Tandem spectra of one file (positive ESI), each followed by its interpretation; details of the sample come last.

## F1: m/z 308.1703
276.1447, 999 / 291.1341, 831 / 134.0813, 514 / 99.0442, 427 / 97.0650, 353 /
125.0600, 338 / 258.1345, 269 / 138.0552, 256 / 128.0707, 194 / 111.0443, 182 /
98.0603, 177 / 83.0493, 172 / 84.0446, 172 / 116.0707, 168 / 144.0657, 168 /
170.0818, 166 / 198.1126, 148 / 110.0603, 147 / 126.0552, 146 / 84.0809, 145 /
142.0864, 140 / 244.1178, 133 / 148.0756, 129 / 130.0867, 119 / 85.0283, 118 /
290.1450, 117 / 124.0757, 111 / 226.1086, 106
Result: Neutral losses: CH4O to 276.1447. By mass alone: 144.0657 C6H10NO3+, 142.0864 C7H12NO2+, 134.0813 C5H12NO3+, 130.0867 C6H12NO2+, 128.0707 C6H10NO2+, 116.0707 C5H10NO2+, 99.0442 C5H7O2+, 98.0603 C5H8NO+, 97.0650 C6H9O+, 85.0283 C4H5O2+, 84.0809 C5H10N+, 84.0446 C4H6NO+, 83.0493 C5H7O+. Possible markers: 84.0446 (glutamate or glutamine fragment). Eluted at 98 s.

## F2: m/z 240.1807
159.0654, 999 / 195.1231, 896 = C8H19O5+ / 99.0442, 569 = C5H7O2+ / 89.0599, 502 = C4H9O2+ / 127.0391, 461 /
191.0917, 363 / 173.0811, 323 / 133.0861, 314 / 87.0442, 310 = C4H7O2+ / 141.0548, 273 /
81.0337, 257 = C5H5O+ / 113.0599, 218 = C6H9O2+ / 85.0286, 190 = C4H5O2+ / 155.0341, 182 / 155.0704, 147 /
127.0755, 146 = C7H11O2+ / 97.0285, 145 = C5H5O2+ / 111.0442, 130 = C6H7O2+ / 95.0493, 109 = C6H7O+ / 109.0287, 100 /
222.1475, 78 / 129.0548, 77 = C6H9O3+ / 83.0493, 72 = C5H7O+ / 222.0762, 70 / 223.1079, 70 /
75.0444, 66 = C3H7O2+ / 173.0450, 58 / 177.1124, 57 = C8H17O4+
Result: Likely formula C10H22O5 ([M+NH4]+, ion C10H26NO5+). Confidence 0.90. Eluted at 103 s.

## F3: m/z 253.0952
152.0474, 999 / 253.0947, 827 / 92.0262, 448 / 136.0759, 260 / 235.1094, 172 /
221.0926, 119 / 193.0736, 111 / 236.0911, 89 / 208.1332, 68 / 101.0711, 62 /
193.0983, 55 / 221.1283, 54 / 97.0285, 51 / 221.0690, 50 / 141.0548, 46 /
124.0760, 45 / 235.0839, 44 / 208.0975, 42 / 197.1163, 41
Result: Neutral losses: C2H4O2 to 193.0736. By mass alone: 136.0759 C8H10NO+, 101.0711 C4H9N2O+, 97.0285 C5H5O2+. Possible markers: 136.0759 (tyrosine immonium). Eluted at 103 s.

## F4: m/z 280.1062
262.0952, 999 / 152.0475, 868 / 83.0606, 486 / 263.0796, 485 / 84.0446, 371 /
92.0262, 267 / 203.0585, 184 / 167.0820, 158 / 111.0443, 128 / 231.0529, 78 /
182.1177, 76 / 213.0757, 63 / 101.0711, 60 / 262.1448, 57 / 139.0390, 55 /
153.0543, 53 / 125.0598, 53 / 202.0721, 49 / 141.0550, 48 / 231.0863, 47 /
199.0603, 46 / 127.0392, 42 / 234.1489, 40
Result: Neutral losses: NH3 to 263.0796, H2O to 262.0952. By mass alone: 167.0820 C8H11N2O2+, 125.0598 C7H9O2+, 111.0443 C6H7O2+, 101.0711 C4H9N2O+, 84.0446 C4H6NO+, 83.0606 C4H7N2+. Possible markers: 84.0446 (glutamate or glutamine fragment). Tentative formulas, best first: C14H15N3NaO2+, score 0.45; C10H19ClN3O4+, score 0.22. Eluted at 104 s.

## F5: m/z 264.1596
264.1598, 999 = C15H22NO3+ precursor / 196.0970, 156 = C10H14NO3+ / 126.0551, 78 = C6H8NO2+ / 232.1179, 61 / 138.0551, 57 = C7H8NO2+ /
111.0442, 51 = C6H7O2+ / 214.1075, 48 / 84.0446, 44 = C4H6NO+ / 128.0708, 42 = C6H10NO2+ / 168.0658, 35 = C8H10NO3+ /
246.1123, 34 / 181.1463, 27 / 83.0494, 27 = C5H7O+ / 182.0813, 24 = C9H12NO3+ / 200.0918, 21 /
169.0498, 21 / 154.0500, 19 = C7H8NO3+ / 180.1385, 19 = C11H18NO+ / 196.0606, 18 / 96.0446, 16 = C5H6NO+ /
214.0720, 16 / 172.0608, 16 / 170.0813, 16 = C8H12NO3+ / 246.1505, 15 / 110.0603, 14 = C6H8NO+ /
98.0602, 13 = C5H8NO+ / 218.1175, 12 = C13H16NO2+ / 85.0285, 12 = C4H5O2+
Result: Tentative composition C15H22NO3+. A better scan would help confirm this. Confidence 0.80. Eluted at 107 s.

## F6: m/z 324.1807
324.1808, 999 = C17H26NO5+ precursor / 292.1397, 128 / 307.1282, 78 / 116.0708, 65 = C5H10NO2+ / 274.1290, 46 /
136.0759, 28 = C8H10NO+ / 306.0954, 28 / 85.0287, 26 = C4H5O2+ / 194.1542, 26 = C12H20NO+ / 127.0394, 25 = C6H7O3+ /
306.1415, 25 / 124.1122, 24 = C8H14N+ / 110.0601, 22 = C6H8NO+ / 279.1347, 22 / 84.0448, 22 = C4H6NO+ /
111.0445, 21 = C6H7O2+ / 146.0813, 20 = C6H12NO3+ / 306.1744, 19 / 87.0442, 19 = C4H7O2+ / 88.0758, 18 = C4H10NO+ /
126.0551, 18 = C6H8NO2+ / 182.0817, 16 = C9H12NO3+ / 122.0963, 15 = C8H12N+ / 242.1027, 15 = C11H16NO5+ / 83.0493, 15 = C5H7O+ /
165.0547, 15 = C9H9O3+ / 98.0601, 14 = C5H8NO+ / 183.0653, 14 = C9H11O4+
Result: Tentative composition C17H26NO5+. This ion alone may not settle the call. Confidence 0.78. Eluted at 112 s.

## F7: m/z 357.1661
357.1673, 999 = C16H25N2O7+ precursor / 310.1164, 158 = C14H18N2O6+• / 283.1291, 103 = C13H19N2O5+ / 311.1242, 100 = C14H19N2O6+ / 297.1451, 94 = C14H21N2O5+ /
282.1214, 84 = C13H18N2O5+• / 340.0992, 63 / 251.1025, 53 = C12H15N2O4+ / 322.0939, 47 / 342.1430, 45 = C15H22N2O7+• /
339.1201, 41 / 265.1192, 33 = C13H17N2O4+ / 325.1418, 33 / 294.0966, 33 = C14H16NO6+ / 340.1465, 32 /
129.1023, 29 = C6H13N2O+ / 138.0552, 28 = C7H8NO2+ / 279.0985, 28 = C13H15N2O5+ / 321.1443, 25 = C16H21N2O5+ / 111.0442, 24 = C6H7O2+ /
322.1324, 23 / 249.1232, 23 = C13H17N2O3+ / 248.0921, 21 = C13H14NO4+ / 289.1197, 21 / 276.0869, 19 = C14H14NO5+ /
196.0969, 19 = C10H14NO3+ / 84.0810, 18 = C5H10N+ / 339.1562, 18 = C16H23N2O6+
Result: Tentative composition C16H25N2O7+. Confidence 0.55. Eluted at 114 s.

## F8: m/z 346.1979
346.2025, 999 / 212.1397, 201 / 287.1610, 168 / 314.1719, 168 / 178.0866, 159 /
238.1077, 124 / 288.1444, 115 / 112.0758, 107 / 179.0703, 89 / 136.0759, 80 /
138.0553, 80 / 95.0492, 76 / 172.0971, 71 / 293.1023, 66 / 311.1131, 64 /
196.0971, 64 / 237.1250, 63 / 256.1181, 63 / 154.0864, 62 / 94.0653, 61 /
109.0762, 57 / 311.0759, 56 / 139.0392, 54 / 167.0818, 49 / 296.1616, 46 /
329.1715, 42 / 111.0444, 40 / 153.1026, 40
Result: Neutral losses: NH3 to 329.1715, CH4O to 314.1719. Tentative formulas, best first: C15H28N3O6+, score 0.83. The first would be C15H27N3O6 as [M+H]+. Under C15H28N3O6+: fragments: 329.1715 C15H25N2O6+, 314.1719 C14H24N3O5+, 296.1616 C14H22N3O4+, 288.1444 C13H22NO6+, 287.1610 C13H23N2O5+, 256.1181 C12H18NO5+, 238.1077 C12H16NO4+, 212.1397 C10H18N3O2+, 196.0971 C10H14NO3+, 179.0703 C10H11O3+, 178.0866 C10H12NO2+, 172.0971 C8H14NO3+, 167.0818 C8H11N2O2+, 154.0864 C8H12NO2+, 153.1026 C8H13N2O+, 139.0392 C7H7O3+, 138.0553 C7H8NO2+, 136.0759 C8H10NO+, 112.0758 C6H10NO+, 111.0444 C6H7O2+, 109.0762 C6H9N2+, 95.0492 C6H7O+, 94.0653 C6H8N+. Eluted at 115 s.

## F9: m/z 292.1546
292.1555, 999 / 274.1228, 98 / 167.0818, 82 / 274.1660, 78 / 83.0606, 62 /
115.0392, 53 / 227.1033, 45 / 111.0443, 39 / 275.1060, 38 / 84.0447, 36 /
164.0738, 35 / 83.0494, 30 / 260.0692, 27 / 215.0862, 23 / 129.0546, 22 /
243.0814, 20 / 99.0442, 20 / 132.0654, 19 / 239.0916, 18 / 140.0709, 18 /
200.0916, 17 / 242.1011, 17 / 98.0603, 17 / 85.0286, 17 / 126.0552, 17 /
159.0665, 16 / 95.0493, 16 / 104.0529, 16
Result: Tentative composition C16H22NO4+. Eluted at 120 s.

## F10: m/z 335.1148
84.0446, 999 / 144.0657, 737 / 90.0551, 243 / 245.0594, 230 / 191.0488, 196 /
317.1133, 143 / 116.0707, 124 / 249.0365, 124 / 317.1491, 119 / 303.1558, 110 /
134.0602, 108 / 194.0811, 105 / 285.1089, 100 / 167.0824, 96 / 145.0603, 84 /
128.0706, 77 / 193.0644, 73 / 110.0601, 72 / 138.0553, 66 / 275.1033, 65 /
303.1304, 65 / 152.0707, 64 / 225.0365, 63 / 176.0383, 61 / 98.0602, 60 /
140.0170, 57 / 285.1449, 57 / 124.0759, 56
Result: By mass alone: 152.0707 C8H10NO2+, 144.0657 C6H10NO3+, 138.0553 C7H8NO2+, 128.0706 C6H10NO2+, 124.0759 C7H10NO+, 116.0707 C5H10NO2+, 110.0601 C6H8NO+, 98.0602 C5H8NO+, 90.0551 C3H8NO2+, 84.0446 C4H6NO+. Possible markers: 84.0446 (glutamate or glutamine fragment). Eluted at 123 s.

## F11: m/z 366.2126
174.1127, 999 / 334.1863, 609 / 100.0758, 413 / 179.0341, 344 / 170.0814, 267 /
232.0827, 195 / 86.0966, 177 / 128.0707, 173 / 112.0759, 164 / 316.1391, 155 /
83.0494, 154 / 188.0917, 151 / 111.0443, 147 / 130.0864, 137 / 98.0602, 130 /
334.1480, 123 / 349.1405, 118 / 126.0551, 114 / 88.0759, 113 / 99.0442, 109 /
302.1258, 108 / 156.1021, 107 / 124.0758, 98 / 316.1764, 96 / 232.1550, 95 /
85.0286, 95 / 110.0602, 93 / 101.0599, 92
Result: Neutral losses: CH4O to 334.1863. Tentative formulas, best first: C16H32NO8+, score 0.67. Under C16H32NO8+: fragments: 334.1863 C15H28NO7+, 316.1764 C15H26NO6+, 232.1550 C11H22NO4+, 188.0917 C8H14NO4+, 179.0341 C9H7O4+, 174.1127 C8H16NO3+, 170.0814 C8H12NO3+, 156.1021 C8H14NO2+, 111.0443 C6H7O2+, 101.0599 C5H9O2+, 99.0442 C5H7O2+, 85.0286 C4H5O2+, 83.0494 C5H7O+. Eluted at 124 s.

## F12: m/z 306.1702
306.1706, 999 = C17H24NO4+ precursor / 96.0809, 84 = C6H10N+ / 274.1455, 78 / 84.0446, 22 = C4H6NO+ / 288.1320, 21 /
256.1370, 20 / 288.1650, 19 / 271.1188, 19 / 211.1091, 18 / 111.0440, 17 = C6H7O2+ /
289.1194, 16 / 110.0604, 16 = C6H8NO+ / 228.1380, 15 = C15H18NO+ / 253.1068, 15 / 261.1223, 15 /
246.1494, 13 = C15H20NO2+ / 144.0657, 12 = C6H10NO3+ / 119.0856, 12 = C9H11+ / 126.0549, 12 = C6H8NO2+ / 229.1187, 11 /
98.0602, 11 = C5H8NO+ / 179.0704, 11 = C10H11O3+ / 121.0285, 11 = C7H5O2+ / 128.0708, 10 = C6H10NO2+ / 95.0492, 10 = C6H7O+ /
181.0493, 10 = C9H9O4+ / 228.1031, 10 = C14H14NO2+ / 154.0499, 10 = C7H8NO3+
Result: Likely formula C17H23NO4 ([M+H]+, ion C17H24NO4+). Confidence 0.84. Eluted at 127 s.
Structure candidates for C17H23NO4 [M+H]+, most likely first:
- COC1CC=C2CCN3CCCC4(O)COC(=O)C=C4C23C1: 0.18
- other: 0.82

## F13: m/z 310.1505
293.1136, 999 / 127.0392, 508 = C6H7O3+ / 97.0287, 416 = C5H5O2+ / 292.1215, 393 / 88.0395, 381 /
99.0441, 369 = C5H7O2+ / 265.1194, 321 / 124.1124, 282 / 278.1265, 279 / 117.0548, 267 = C5H9O3+ /
141.0549, 263 = C7H9O3+ / 293.1480, 262 / 180.0408, 259 / 109.0285, 258 = C6H5O2+ / 201.0758, 255 = C9H13O5+ /
250.1438, 250 / 136.0757, 243 / 292.1920, 231 / 232.0969, 220 / 192.1016, 220 = C11H14NO2+ /
95.0494, 194 = C6H7O+ / 111.0440, 190 = C6H7O2+ / 194.0569, 177 = C10H10O4+• / 292.1577, 171 / 169.0498, 164 = C8H9O4+ /
275.1065, 161 / 204.1022, 160 / 252.1228, 160
Result: The ion is C12H24NO8+. A better scan would help confirm this. Confidence 0.92. Eluted at 128 s.

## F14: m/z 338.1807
130.0865, 999 = C6H12NO2+ / 306.1550, 524 = C13H24NO7+ / 321.1445, 201 / 321.1082, 189 / 98.0602, 154 = C5H8NO+ /
288.1449, 146 = C13H22NO6+ / 160.0972, 144 = C7H14NO3+ / 85.0285, 129 = C4H5O2+ / 87.0442, 123 = C4H7O2+ / 111.0443, 123 = C6H7O2+ /
320.1191, 113 / 101.0598, 112 = C5H9O2+ / 320.1537, 102 / 99.0443, 101 = C5H7O2+ / 84.0446, 89 = C4H6NO+ /
256.1187, 80 = C12H18NO5+ / 116.0710, 78 = C5H10NO2+ / 86.0967, 75 = C5H12N+ / 135.0444, 74 = C8H7O2+ / 293.1137, 73 /
112.0758, 72 = C6H10NO+ / 95.0493, 71 = C6H7O+ / 274.1306, 71 / 127.0396, 71 = C6H7O3+ / 180.0648, 70 = C9H10NO3+ /
182.0809, 66 = C9H12NO3+ / 110.0602, 65 = C6H8NO+ / 146.0811, 64 = C6H12NO3+
Result: Tentative composition C14H28NO8+. A better scan would help confirm this. Confidence 0.73. Eluted at 129 s.

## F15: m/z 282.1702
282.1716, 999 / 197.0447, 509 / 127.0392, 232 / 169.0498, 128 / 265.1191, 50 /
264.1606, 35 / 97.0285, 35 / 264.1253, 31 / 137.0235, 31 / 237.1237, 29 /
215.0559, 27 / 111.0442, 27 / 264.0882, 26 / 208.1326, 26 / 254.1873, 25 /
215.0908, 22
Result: The ion is C15H24NO4+. Eluted at 131 s.

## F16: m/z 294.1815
115.0867, 999 = C5H11N2O+ / 180.1021, 438 = C10H14NO2+ / 120.0809, 404 = C8H10N+ / 277.1552, 188 = C15H21N2O3+ / 262.1285, 169 /
277.1190, 107 / 276.1313, 90 / 244.1178, 86 / 101.0598, 80 = C5H9O2+ / 166.0863, 74 = C9H12NO2+ /
182.0814, 73 = C9H12NO3+ / 84.0446, 70 = C4H6NO+ / 126.0551, 69 = C6H8NO2+ / 83.0606, 61 = C4H7N2+ / 141.0546, 53 = C7H9O3+ /
139.0392, 52 = C7H7O3+ / 231.1139, 49 = C13H15N2O2+ / 169.0499, 49 / 212.0913, 47 / 111.0443, 44 = C6H7O2+ /
168.0658, 42 = C8H10NO3+ / 152.0709, 41 = C8H10NO2+
Result: Tentative composition C15H24N3O3+. This spectrum alone may not be enough to confirm it. Confidence 0.58. Eluted at 132 s.

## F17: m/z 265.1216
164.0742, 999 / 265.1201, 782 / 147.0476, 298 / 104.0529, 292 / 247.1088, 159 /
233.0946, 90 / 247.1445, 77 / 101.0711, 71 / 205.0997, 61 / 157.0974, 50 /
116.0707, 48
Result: Tentative formulas, best first: C10H21N2O4S+, score 0.85. The first would be C10H20N2O4S as [M+H]+. Under C10H21N2O4S+: assigned ions: 164.0742 C6H14NO2S+, 157.0974 C7H13N2O2+, 147.0476 C6H11O2S+, 116.0707 C5H10NO2+, 104.0529 C4H10NS+, 101.0711 C4H9N2O+. Eluted at 133 s.

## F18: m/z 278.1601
125.0599, 999 = C7H9O2+ / 158.0815, 960 = C7H12NO3+ / 184.0971, 627 = C9H14NO3+ / 246.1341, 500 = C11H20NO5+ / 128.0708, 429 = C6H10NO2+ /
196.0971, 400 = C10H14NO3+ / 142.0865, 344 = C7H12NO2+ / 102.0915, 311 = C5H12NO+ / 228.0868, 292 / 110.0602, 291 = C6H8NO+ /
111.0443, 229 = C6H7O2+ / 126.0552, 228 = C6H8NO2+ / 152.0709, 210 = C8H10NO2+ / 228.1221, 172 / 84.0446, 169 = C4H6NO+ /
260.1280, 166 / 83.0494, 146 = C5H7O+ / 214.1066, 145 / 246.0938, 103 / 88.0760, 94 = C4H10NO+ /
170.0813, 93 / 182.0814, 87 = C9H12NO3+ / 169.0500, 87 / 124.0758, 83 = C7H10NO+ / 100.0759, 81 = C5H10NO+ /
218.1176, 79 / 204.0868, 77 = C8H14NO5+ / 97.0648, 77 = C6H9O+
Result: Likely formula C12H23NO6 ([M+H]+, ion C12H24NO6+). Confidence 0.85. Eluted at 138 s.

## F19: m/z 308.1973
84.0810, 999 = C5H10N+ / 129.1024, 364 = C6H13N2O+ / 291.1705, 88 = C16H23N2O3+ / 180.1022, 59 = C10H14NO2+ / 120.0810, 44 = C8H10N+
Result: Tentatively COC(=O)C(Cc1ccccc1)NC(=O)C(N)CCCCN or a related isomer (C16H25N3O3, [M+H]+). Confidence 0.68. Eluted at 140 s.
Structure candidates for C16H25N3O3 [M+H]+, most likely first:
- COC(=O)C(Cc1ccccc1)NC(=O)C(N)CCCCN: 0.68
- 2-[[(2R)-2,6-diaminohexanoyl]amino]-4-phenylbutanoic acid, NCCCCC(N)C(=O)NC(CCc1ccccc1)C(=O)O: 0.04
- other: 0.28

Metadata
Source given for the study: Ocean Environmental Samples
Instrument: Q Exactive
Run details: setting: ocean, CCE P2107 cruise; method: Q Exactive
Data set: 220420 CCEP2107JA EnvMetabOrbi
Tags: Ocean
